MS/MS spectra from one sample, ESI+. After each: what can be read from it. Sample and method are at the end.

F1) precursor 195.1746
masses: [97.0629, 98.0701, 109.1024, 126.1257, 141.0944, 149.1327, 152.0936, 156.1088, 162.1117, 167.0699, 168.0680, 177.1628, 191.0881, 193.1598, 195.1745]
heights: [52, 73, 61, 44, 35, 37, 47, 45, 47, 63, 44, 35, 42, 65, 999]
Ion C13H23O+, likely [M+H]+ of C13H22O; structure open. Eluted at 7.6 min.

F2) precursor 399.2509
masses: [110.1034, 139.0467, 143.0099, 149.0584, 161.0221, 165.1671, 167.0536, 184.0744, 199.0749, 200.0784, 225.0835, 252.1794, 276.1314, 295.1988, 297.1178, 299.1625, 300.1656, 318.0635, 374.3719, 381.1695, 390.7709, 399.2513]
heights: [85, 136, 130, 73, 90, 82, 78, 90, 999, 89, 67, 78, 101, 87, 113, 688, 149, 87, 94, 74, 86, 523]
Ion C18H40O7P+, likely [M+H]+ of C18H39O7P; structure open. Eluted at 7.7 min.

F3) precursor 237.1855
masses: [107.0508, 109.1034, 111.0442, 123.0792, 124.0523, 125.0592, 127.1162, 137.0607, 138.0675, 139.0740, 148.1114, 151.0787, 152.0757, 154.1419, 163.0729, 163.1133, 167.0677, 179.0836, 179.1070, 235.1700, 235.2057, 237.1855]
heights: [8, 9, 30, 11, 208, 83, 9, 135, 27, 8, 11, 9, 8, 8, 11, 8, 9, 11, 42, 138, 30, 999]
ion: [null, null, "C6H7O2+", null, null, "C7H9O2+", null, "C8H9O2+", null, null, null, null, null, null, null, null, null, null, "C11H15O2+", null, null, "C15H25O2+ (precursor)"]
Ion C15H25O2+, likely [M+H]+ of C15H24O2; structure open. Eluted at 7.7 min.
Ranked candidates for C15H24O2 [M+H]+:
0.05 CCCCCCCCCc1cc(=O)cc(C)o1 (in silico)
0.05 4-methyl-6-nonylpyran-2-one, CCCCCCCCCc1cc(C)cc(=O)o1
0.90 other

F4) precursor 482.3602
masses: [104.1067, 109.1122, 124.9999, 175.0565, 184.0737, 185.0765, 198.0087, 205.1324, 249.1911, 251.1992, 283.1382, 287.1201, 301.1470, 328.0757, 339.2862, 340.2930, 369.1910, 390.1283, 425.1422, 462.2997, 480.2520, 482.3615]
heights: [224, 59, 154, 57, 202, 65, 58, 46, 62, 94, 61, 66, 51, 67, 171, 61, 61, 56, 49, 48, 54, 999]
Composition C24H53NO6P+; not identified further. A better scan would help confirm this. Eluted at 7.7 min.

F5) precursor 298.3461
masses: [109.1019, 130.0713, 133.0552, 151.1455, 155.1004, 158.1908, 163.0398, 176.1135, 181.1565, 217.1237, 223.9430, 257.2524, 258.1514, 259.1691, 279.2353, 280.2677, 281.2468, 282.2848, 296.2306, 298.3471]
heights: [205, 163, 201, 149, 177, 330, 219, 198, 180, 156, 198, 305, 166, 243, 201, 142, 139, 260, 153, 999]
Best ion formula, uncertain: C20H44N+. Much of the strong signal is not assigned to this ion. Eluted at 7.8 min.

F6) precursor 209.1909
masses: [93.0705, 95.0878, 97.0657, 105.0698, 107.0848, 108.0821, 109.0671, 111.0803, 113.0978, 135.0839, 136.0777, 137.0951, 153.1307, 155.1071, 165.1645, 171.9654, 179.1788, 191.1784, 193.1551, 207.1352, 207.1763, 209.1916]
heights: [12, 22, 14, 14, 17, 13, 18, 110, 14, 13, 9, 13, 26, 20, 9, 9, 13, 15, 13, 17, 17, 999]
ion: ["C7H9+", null, "C6H9O+", "C8H9+", "C8H11+", null, null, "C7H11O+", null, null, null, "C9H13O+", null, null, "C12H21+", null, "C13H23+", "C14H23+", null, null, null, "C14H25O+ (precursor)"]
Best ion formula, uncertain: C14H25O+. Eluted at 7.9 min.

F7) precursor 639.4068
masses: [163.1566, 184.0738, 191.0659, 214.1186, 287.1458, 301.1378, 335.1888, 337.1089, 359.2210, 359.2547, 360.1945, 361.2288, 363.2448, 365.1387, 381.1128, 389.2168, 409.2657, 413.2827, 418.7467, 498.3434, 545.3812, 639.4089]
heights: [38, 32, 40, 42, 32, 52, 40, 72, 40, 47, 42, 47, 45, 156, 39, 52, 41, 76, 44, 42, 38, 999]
Best ion formula, uncertain: C33H60NaO10+. This ion alone may not settle the call. Eluted at 7.9 min.

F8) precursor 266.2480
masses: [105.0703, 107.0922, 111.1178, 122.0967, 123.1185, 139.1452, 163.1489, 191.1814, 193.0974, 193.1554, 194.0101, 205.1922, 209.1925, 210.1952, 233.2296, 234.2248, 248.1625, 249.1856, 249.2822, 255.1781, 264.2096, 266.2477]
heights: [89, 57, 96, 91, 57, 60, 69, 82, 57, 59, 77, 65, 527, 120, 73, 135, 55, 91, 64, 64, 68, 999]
Best ion formula, uncertain: C17H32NO+. Eluted at 7.9 min.

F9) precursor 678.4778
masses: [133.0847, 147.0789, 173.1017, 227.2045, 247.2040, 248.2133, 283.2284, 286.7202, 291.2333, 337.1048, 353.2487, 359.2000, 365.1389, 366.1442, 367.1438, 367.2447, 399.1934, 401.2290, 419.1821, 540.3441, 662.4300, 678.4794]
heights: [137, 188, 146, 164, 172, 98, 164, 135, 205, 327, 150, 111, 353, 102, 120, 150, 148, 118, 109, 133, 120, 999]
Best ion formula, uncertain: C35H68NO11+. Eluted at 8.0 min.

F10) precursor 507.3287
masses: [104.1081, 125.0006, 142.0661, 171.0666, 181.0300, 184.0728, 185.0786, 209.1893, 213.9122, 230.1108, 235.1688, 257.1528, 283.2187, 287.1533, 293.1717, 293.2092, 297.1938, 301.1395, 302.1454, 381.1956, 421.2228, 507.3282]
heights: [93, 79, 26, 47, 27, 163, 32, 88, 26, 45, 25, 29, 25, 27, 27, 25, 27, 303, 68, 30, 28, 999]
Small ions: 142.0661 C10H8N+, 104.1081 C5H14NO+. Possible markers: 104.1081 (choline). Formula: undetermined. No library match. Eluted at 8.0 min.

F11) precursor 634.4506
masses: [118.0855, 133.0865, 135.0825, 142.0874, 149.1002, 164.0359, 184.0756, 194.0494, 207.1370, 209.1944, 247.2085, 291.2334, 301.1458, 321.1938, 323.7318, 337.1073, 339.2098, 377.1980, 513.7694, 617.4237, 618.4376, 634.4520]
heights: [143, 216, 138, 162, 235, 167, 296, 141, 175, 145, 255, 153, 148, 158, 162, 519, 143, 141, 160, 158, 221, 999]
Mass differences fit NH3 to 617.4237. Small ions: 142.0874 C7H12NO2+, 118.0855 C5H12NO2+. Formula: undetermined. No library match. Eluted at 8.0 min.

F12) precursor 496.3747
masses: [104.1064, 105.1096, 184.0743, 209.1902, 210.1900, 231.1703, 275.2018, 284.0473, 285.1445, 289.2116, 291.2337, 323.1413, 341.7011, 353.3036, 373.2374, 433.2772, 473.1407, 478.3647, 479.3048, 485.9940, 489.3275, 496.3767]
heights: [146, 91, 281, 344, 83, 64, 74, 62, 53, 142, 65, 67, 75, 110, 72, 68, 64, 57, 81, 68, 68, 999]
Tentatively the lipid LPC O-17:0 (C25H54NO6P, [M+H]+). Eluted at 8.0 min.

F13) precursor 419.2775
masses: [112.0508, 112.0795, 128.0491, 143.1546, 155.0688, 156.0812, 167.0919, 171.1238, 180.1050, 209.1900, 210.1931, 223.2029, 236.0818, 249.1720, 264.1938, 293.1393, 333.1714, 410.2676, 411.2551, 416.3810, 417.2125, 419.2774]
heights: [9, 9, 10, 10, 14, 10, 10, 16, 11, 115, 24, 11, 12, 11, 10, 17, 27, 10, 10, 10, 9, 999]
Small ions: 156.0812 C11H10N+, 143.1546 C8H19N2+. Formula: undetermined. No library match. Eluted at 8.2 min.

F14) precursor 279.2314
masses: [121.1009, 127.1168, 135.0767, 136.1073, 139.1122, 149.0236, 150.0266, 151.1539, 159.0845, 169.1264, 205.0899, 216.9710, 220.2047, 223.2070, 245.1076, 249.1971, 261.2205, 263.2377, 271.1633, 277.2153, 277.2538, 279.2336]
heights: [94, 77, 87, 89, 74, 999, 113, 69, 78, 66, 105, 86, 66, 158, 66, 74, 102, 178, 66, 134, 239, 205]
Best ion formula, uncertain: C18H31O2+. Much of the strong signal is not assigned to this ion. Eluted at 8.2 min.

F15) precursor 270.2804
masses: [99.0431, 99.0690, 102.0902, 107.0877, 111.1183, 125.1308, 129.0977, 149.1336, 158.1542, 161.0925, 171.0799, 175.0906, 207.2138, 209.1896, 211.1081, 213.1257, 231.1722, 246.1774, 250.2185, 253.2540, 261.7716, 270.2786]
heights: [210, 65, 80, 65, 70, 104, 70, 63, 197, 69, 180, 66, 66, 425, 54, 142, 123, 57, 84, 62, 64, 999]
Composition C17H36NO+; not identified further. A better scan would help confirm this. Eluted at 8.2 min.

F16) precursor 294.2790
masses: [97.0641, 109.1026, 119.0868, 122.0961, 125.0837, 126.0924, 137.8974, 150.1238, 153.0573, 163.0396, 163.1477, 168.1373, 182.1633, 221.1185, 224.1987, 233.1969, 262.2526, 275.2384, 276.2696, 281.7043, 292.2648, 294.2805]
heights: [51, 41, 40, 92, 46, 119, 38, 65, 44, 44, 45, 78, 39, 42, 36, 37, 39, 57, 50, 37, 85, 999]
Best ion formula, uncertain: C19H36NO+. Eluted at 8.2 min.

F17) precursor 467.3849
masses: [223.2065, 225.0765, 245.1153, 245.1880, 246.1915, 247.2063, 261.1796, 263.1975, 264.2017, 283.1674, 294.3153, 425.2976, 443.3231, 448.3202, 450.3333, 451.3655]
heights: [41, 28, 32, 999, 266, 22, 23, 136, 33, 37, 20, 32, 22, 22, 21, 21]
ion: ["C15H27O+", null, null, "C15H26NaO+", null, null, null, "C15H28NaO2+", null, null, null, null, null, null, null, null]
Best ion formula, uncertain: C30H52NaO2+. Eluted at 8.4 min.

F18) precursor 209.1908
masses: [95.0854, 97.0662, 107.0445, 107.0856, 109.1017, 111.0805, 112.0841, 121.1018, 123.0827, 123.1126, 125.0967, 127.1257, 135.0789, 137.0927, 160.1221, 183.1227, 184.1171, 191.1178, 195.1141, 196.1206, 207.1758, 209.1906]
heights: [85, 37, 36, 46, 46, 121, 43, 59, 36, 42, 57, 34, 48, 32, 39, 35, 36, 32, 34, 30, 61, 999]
Best ion formula, uncertain: C14H25O+. Eluted at 8.4 min.

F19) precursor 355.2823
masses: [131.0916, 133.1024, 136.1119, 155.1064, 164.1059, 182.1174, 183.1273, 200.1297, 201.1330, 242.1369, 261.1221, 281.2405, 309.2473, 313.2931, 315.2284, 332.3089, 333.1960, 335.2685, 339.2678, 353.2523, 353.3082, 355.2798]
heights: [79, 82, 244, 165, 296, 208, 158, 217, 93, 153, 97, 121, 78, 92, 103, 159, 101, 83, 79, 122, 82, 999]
Small ions: 133.1024 C10H13+. Formula: undetermined. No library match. Eluted at 8.4 min.

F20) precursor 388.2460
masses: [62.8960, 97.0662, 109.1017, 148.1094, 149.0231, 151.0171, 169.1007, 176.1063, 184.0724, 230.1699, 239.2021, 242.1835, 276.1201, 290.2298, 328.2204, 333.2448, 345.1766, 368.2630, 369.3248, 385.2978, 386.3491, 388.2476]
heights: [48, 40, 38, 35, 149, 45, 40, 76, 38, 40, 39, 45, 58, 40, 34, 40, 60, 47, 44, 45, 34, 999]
Small ions: 109.1017 C8H13+, 97.0662 C6H9O+. Formula: undetermined. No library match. Eluted at 8.5 min.

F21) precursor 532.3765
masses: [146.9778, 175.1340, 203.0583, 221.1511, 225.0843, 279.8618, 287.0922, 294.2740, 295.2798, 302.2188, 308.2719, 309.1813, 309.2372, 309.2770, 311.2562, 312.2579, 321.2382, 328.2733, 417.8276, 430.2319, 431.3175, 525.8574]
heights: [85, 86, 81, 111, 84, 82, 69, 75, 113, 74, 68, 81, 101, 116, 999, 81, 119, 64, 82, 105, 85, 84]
ion: [null, "C9H19O3+", null, null, null, null, null, null, null, null, null, "C14H30O5P+", null, null, null, null, null, null, null, null, null, null]
Best ion formula, uncertain: C26H56NNaO6P+. This ion alone may not settle the call. Eluted at 8.6 min.

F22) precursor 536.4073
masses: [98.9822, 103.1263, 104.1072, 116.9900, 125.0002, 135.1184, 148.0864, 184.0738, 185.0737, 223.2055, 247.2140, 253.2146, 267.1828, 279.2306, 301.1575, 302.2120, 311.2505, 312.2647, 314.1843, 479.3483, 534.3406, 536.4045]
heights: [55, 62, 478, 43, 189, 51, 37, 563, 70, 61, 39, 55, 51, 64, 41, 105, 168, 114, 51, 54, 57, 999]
ion: [null, null, "C5H14NO+", null, "C2H6O4P+", "C10H15+", null, "C5H15NO4P+", null, "C15H27O+", null, "C16H29O2+", null, "C18H31O2+", null, null, null, null, null, "C25H52O6P+", null, "C28H59NO6P+ (precursor)"]
Tentatively the lipid LPC O-20:1 (C28H58NO6P, [M+H]+). Eluted at 8.6 min.

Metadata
Organism: Tunicata
Acquired on: Bruker Maxis qTOF
Preparation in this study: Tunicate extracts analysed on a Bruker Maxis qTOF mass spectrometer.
Sample metadata: method: Bruker Maxis qTOF; material: tunicate extract; setting: South Africa marine collection
Dataset: South African Tunicate Collection
